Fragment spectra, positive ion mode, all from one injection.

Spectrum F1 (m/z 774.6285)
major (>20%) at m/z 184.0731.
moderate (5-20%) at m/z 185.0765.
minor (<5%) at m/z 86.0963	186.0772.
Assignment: Likely the lipid PC O-36:2 (C44H86NO7P, [M+H]+). The selected precursor is its M+2 isotope peak. (p = 0.82) The spectrum may be mixed. Retention time: 968 s. CE 30.

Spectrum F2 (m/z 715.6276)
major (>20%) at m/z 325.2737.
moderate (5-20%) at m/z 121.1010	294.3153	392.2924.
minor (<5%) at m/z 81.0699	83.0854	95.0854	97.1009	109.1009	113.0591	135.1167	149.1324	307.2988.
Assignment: Best ion formula, uncertain: C42H84NO7+. The selected precursor is its M+1 isotope peak. (p = 0.73) The spectrum may be mixed. Retention time: 968 s. CE 30.

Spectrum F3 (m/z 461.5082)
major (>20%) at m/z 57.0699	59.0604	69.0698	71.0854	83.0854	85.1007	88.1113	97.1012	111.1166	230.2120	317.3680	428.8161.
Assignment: Small ions: 111.1166 C8H15+, 97.1012 C7H13+, 85.1007 C6H13+, 83.0854 C6H11+, 71.0854 C5H11+, 69.0698 C5H9+, 59.0604 C2H7N2+, 57.0699 C4H9+. No confident formula. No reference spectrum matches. The spectrum may be mixed. Retention time: 968 s. CE 30.

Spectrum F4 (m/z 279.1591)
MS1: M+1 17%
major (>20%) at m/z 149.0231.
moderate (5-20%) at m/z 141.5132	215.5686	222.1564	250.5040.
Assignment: Ion C16H23O4+, likely [M+H]+ of C16H22O4; structure open. A better scan would help confirm this. (p = 0.71). Retention time: 969 s. CE 30.
Annotated peaks: 149.0231 = C8H5O3+
Structure candidates for C16H22O4 [M+H]+, most likely first: 30% Dibutyl phthalate, CCCCOC(=O)c1ccccc1C(=O)OCCCC; 4% Octyl hydrogen phthalate, CCCCCCCCOC(=O)c1ccccc1C(=O)O; 4% Diisobutyl phthalate, CC(C)COC(=O)c1ccccc1C(=O)OCC(C)C; 62% none of these

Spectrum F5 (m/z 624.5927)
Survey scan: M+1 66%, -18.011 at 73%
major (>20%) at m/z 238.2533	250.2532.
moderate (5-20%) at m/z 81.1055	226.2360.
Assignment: Likely the lipid Cer 39:1;O3 (C39H77NO4, [M+H]+). (p = 0.71). Retention time: 969 s. CE 30.
Annotated peaks: 238.2533 = C16H32N+; 250.2532 = C17H32N+

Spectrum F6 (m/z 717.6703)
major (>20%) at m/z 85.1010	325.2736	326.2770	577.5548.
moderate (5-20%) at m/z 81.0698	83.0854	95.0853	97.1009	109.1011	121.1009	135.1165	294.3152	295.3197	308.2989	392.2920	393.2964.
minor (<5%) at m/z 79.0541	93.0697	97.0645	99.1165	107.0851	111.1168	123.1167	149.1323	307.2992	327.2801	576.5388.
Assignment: Small ions: 135.1165 C10H15+, 121.1009 C9H13+, 109.1011 C8H13+, 97.1009 C7H13+, 95.0853 C7H11+, 85.1010 C6H13+, 83.0854 C6H11+, 81.0698 C6H9+. No confident formula. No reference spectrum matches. The spectrum may be mixed. Retention time: 969 s. CE 30.

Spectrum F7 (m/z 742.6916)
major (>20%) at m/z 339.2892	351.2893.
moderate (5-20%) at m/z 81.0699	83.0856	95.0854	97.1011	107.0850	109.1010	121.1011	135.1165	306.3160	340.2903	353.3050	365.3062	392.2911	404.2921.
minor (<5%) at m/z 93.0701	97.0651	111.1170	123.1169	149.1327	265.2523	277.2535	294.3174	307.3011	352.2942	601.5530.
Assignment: Candidate ion formulas, none certain: C45H92NO6+ (88% of fragment height). The first would be C45H88O6 as [M+NH4]+. Assuming C45H92NO6+: peaks explained: 353.3050 C22H41O3+, 351.2893 C22H39O3+, 339.2892 C21H39O3+, 135.1165 C10H15+, 123.1169 C9H15+, 121.1011 C9H13+, 109.1010 C8H13+, 107.0850 C8H11+, 97.1011 C7H13+, 95.0854 C7H11+, 83.0856 C6H11+, 81.0699 C6H9+. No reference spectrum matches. The spectrum may be mixed. Retention time: 969 s. CE 30.

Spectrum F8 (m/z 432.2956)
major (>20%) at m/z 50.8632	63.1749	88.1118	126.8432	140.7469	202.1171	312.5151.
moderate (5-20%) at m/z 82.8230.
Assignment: Best ion formula, uncertain: C22H42NO7+. A better scan would help confirm this. Much of the strong signal is not assigned to this ion. The spectrum may be mixed. Retention time: 970 s. CE 30.

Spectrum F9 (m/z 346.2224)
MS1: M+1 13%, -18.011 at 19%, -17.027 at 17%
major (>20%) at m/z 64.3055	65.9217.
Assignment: Best ion formula, uncertain: C17H32NO6+. A better scan would help confirm this. Much of the strong signal is not assigned to this ion. Retention time: 970 s. CE 30.

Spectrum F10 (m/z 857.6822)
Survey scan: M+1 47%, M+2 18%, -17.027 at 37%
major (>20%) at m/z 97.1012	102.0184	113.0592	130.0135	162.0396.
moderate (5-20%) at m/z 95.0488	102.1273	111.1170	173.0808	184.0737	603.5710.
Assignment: Small ions: 173.0808 C8H13O4+, 113.0592 C6H9O2+, 111.1170 C8H15+, 102.1273 C6H16N+, 102.0184 C3H4NO3+, 97.1012 C7H13+, 95.0488 C6H7O+. No confident formula. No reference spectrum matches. Retention time: 970 s. CE 30.

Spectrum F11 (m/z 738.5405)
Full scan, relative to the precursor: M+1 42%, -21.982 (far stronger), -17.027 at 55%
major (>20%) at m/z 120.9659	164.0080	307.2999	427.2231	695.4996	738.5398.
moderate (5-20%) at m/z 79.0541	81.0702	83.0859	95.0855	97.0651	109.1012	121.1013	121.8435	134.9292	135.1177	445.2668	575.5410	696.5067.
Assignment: Ion C40H78NNaO7P+, likely [M+Na]+ of C40H78NO7P; structure open. (p = 0.88). Retention time: 970 s. CE 30.
Annotated peaks: 79.0541 = C6H7+; 81.0702 = C6H9+; 83.0859 = C6H11+; 95.0855 = C7H11+; 97.0651 = C6H9O+; 109.1012 = C8H13+; 121.1013 = C9H13+; 164.0080 = C2H8NNaO4P+; 307.2999 = C21H39O+; 738.5398 = precursor

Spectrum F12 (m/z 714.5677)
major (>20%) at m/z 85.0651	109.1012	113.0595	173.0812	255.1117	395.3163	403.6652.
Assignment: Small ions: 113.0595 C6H9O2+, 109.1012 C8H13+. No confident formula. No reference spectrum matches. The spectrum may be mixed. Retention time: 971 s. CE 30.

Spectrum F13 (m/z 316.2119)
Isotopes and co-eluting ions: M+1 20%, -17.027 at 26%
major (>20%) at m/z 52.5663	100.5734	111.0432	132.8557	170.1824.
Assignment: Best ion formula, uncertain: C16H30NO5+. A better scan would help confirm this. Much of the strong signal is not assigned to this ion. Retention time: 971 s. CE 30.

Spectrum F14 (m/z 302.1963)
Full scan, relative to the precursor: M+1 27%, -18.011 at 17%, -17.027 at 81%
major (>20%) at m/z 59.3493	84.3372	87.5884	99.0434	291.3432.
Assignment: Best ion formula, uncertain: C15H28NO5+. A better scan would help confirm this. Much of the strong signal is not assigned to this ion. Retention time: 971 s. CE 30.

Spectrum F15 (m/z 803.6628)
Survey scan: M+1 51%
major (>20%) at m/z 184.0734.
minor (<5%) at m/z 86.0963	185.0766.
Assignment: Best ion formula, uncertain: C45H92N2O7P+. (p = 0.72). Retention time: 972 s. CE 30.
Annotated peaks: 184.0734 = C5H15NO4P+

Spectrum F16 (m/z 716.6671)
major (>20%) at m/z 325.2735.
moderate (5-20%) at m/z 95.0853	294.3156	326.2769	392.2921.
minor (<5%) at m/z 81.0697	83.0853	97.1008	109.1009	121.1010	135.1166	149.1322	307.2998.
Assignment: Small ions: 95.0853 C7H11+. Candidate ion formulas, none certain: C43H91NO4P+ (90% of fragment height). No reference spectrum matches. The spectrum may be mixed. Retention time: 972 s. CE 30.

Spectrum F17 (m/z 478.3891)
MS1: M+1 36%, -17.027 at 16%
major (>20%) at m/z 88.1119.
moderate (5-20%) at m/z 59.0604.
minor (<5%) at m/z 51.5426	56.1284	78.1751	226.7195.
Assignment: Best ion formula, uncertain: C29H52NO4+. (p = 0.76). Retention time: 972 s. CE 30.
Annotated peaks: 88.1119 = C5H14N+

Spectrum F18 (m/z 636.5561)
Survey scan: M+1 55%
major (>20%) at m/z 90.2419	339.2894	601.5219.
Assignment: Composition C39H74NO5+; not identified further. A better scan would help confirm this. Retention time: 972 s. CE 30.

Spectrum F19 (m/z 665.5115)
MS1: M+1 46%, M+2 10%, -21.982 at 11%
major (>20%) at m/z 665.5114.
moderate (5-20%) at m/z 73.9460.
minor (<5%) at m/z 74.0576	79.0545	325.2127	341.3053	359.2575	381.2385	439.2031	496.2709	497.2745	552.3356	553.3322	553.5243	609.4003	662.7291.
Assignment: Composition C41H70NaO5+; not identified further. Retention time: 972 s. CE 30.

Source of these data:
Source: Caenorhabditis elegans
Instrument: Thermo Orbitrap ID-X Tribrid
Study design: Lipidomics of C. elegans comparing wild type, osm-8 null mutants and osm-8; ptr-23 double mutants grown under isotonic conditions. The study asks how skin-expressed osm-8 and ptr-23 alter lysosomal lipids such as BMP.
Sample: material: whole worms (day 1 adults); genotype: osm-8(dr170) ptr-23(dr180) double mutant; time: day 1 adult; medium: NGM plates with OP50, 51 mM NaCl; method: positive mode lipidomics, C18
Dataset: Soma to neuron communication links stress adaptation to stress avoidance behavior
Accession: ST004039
